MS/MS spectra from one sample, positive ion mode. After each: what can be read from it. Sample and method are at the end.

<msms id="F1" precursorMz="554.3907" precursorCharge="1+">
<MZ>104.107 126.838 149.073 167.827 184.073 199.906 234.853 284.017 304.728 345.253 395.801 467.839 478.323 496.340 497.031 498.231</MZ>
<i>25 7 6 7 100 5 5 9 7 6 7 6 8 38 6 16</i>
<annotation>"C5H14NO+" "" "" "" "C5H15NO4P+" "" "" "" "" "" "" "" "" "C24H51NO7P+ (loss of C2H6N2)" "" ""</annotation>
</msms>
Tentative composition C26H57N3O7P+. This scan alone may not settle the call. Confidence 0.71. It comes off at 446 s.

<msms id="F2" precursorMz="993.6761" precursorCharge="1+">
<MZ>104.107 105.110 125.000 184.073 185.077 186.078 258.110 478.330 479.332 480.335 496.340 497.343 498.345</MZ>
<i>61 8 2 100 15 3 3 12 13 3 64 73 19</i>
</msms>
Tentative composition C48H101N2O14P2+. The selected precursor is its M+2 isotope peak. Confidence 0.88. It comes off at 447 s.

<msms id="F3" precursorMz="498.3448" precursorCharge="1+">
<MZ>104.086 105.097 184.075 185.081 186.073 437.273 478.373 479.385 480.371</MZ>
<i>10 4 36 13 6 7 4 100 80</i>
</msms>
Ion formula C24H51NO7P+; adduct and structure open. The selected precursor is its M+2 isotope peak. It comes off at 455 s.

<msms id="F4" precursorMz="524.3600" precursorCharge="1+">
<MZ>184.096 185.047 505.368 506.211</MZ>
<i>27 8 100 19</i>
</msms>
Ion formula C26H53NO7P+; adduct and structure open. The selected precursor is its M+2 isotope peak. It comes off at 458 s.

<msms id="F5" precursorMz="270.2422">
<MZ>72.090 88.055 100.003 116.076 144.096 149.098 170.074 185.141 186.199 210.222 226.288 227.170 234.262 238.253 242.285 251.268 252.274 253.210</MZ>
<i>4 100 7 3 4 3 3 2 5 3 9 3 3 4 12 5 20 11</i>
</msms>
Tentative composition C16H32NO2+. Much of the strong signal is not assigned to this ion. It comes off at 459 s.

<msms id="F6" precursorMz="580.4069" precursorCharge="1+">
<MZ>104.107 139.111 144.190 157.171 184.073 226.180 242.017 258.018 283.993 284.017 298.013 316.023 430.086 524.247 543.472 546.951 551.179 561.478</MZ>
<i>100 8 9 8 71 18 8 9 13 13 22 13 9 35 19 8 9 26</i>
<annotation>"C5H14NO+" "C9H15O+" "" "" "C5H15NO4P+" "C13H24NO2+" "C4H9N3O7P+" "" "" "" "" "" "" "" "" "" "" ""</annotation>
</msms>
Tentative composition C28H59N3O7P+. This scan alone may not settle the call. Confidence 0.72. It comes off at 461 s.

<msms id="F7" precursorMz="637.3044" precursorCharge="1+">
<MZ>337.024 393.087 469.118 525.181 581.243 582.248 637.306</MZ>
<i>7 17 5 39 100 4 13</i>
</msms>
Neutral losses: C4H8 to 581.243. Formula candidates: C27H50NaO15+ 0.18. It comes off at 467 s.

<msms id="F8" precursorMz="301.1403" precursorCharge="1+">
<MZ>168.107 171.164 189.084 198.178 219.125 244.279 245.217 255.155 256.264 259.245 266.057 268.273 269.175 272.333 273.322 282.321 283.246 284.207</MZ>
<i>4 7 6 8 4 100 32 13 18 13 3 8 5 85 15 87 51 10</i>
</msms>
Ion formula C16H22NaO4+; adduct and structure open. Another ion of the same compound would help confirm this. It comes off at 476 s.

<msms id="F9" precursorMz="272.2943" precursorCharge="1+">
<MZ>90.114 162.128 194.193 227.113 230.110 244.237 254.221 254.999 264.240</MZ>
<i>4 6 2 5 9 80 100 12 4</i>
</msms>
Tentative composition C17H38NO+. This scan alone may not settle the call. Much of the strong signal is not assigned to this ion. It comes off at 479 s.

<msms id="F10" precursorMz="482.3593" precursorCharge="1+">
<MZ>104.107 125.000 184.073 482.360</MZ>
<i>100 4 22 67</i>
<annotation>"C5H14NO+" "C2H6O4P+" "C5H15NO4P+" "C24H53NO6P+ (precursor)"</annotation>
</msms>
Probably LPC O-16:0, C24H52NO6P, as [M+H]+. Confidence 0.84. It comes off at 487 s.

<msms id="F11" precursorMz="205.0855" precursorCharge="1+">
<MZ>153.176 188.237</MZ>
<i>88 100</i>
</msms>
Tentative composition C12H13O3+. This scan alone may not settle the call. It comes off at 495 s.

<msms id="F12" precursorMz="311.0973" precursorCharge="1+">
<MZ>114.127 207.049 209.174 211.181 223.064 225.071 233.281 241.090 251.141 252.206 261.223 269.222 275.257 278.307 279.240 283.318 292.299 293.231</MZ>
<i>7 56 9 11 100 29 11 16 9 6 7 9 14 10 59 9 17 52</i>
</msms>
Reads as siloxane background ion. This scan alone may not settle the call. Confidence 0.93. It comes off at 497 s.

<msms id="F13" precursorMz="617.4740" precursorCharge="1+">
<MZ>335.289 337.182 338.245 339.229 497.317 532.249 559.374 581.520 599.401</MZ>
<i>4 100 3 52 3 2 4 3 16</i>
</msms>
Tentative composition C36H66NaO6+. This scan alone may not settle the call. It comes off at 503 s.

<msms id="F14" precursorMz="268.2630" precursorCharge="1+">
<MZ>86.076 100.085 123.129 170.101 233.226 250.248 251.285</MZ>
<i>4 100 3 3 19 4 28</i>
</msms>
Ion formula C17H34NO+; adduct and structure open. This scan alone may not settle the call. Much of the strong signal is not assigned to this ion. It comes off at 521 s.

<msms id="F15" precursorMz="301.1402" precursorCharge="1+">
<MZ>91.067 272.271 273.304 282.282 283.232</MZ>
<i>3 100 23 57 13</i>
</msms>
Tentative composition C16H22NaO4+. Much of the strong signal is not assigned to this ion. It comes off at 523 s.

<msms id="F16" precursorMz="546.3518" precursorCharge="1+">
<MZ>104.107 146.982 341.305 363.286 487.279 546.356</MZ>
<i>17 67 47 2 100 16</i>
<annotation>"C5H14NO+" "C2H5NaO4P+" "C21H41O3+" "" "C23H45NaO7P+ (loss of C3H9N)" "C26H54NNaO7P+ (precursor)"</annotation>
</msms>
A weak lead: LPC 18:0, C26H54NO7P, [M+Na]+. Confidence 0.52. It comes off at 524 s.

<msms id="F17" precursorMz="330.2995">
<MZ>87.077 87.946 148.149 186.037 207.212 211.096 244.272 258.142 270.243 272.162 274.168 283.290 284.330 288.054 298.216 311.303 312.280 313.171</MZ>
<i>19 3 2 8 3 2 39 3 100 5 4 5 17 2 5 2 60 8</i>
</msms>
Ion formula C19H40NO3+; adduct and structure open. It comes off at 526 s.

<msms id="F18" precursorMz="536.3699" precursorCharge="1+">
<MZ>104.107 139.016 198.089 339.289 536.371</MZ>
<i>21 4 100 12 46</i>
<annotation>"C5H14NO+" "" "C6H17NO4P+" "C21H39O3+ (loss of C6H16NO4P)" "C27H55NO7P+ (precursor)"</annotation>
</msms>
Probably LPC 19:1 or its isomer PC O-19:1, C27H54NO7P, as [M+H]+. Confidence 0.83. It comes off at 528 s.

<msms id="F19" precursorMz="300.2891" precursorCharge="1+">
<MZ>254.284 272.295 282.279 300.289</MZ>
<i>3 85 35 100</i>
<annotation>"" "C17H38NO+ (loss of CO)" "C18H36NO+ (loss of H2O)" "C18H38NO2+ (precursor)"</annotation>
</msms>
C18H38NO2+; most likely C18H37NO2 as [M+H]+. No structure assigned. Confidence 0.77. It comes off at 532 s.

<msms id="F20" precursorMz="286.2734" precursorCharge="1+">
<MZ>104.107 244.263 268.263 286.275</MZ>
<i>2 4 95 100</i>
<annotation>"" "" "C17H34NO+ (loss of H2O)" "C17H36NO2+ (precursor)"</annotation>
</msms>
C17H36NO2+; most likely C17H35NO2 as [M+H]+. No structure assigned. Confidence 0.90. It comes off at 533 s.

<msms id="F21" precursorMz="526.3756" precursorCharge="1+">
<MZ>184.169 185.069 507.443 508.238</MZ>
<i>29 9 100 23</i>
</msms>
Ion formula C26H55NO7P+; adduct and structure open. The selected precursor is its M+2 isotope peak. It comes off at 537 s.

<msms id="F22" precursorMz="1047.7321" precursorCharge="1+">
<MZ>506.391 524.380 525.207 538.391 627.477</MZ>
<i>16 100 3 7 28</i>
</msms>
Ion formula C52H109N2O14P2+; adduct and structure open. This scan alone may not settle the call. Much of the strong signal is not assigned to this ion. It comes off at 539 s.

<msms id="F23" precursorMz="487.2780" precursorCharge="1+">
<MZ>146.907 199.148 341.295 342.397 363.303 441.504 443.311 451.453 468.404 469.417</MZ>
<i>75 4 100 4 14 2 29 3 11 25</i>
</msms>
Tentative composition C23H45NaO7P+. This scan alone may not settle the call. It comes off at 544 s.

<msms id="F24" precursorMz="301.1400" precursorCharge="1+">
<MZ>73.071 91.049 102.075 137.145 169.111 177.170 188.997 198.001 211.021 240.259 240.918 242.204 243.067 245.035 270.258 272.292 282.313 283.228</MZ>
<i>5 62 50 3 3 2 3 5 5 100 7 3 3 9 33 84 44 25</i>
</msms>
Ion formula C16H22NaO4+; adduct and structure open. Another ion of the same compound would help confirm this. Much of the strong signal is not assigned to this ion. It comes off at 544 s.

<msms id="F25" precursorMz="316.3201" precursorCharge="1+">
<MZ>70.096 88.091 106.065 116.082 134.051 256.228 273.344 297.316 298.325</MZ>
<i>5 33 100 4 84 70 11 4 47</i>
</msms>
Ion formula C19H42NO2+; adduct and structure open. It comes off at 546 s.

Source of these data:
Organism or sample type: Homo sapiens
Study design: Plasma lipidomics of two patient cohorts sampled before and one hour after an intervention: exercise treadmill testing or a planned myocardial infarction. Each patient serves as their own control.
Extract: modified Folch chloroform/methanol
Material: plasma
Method: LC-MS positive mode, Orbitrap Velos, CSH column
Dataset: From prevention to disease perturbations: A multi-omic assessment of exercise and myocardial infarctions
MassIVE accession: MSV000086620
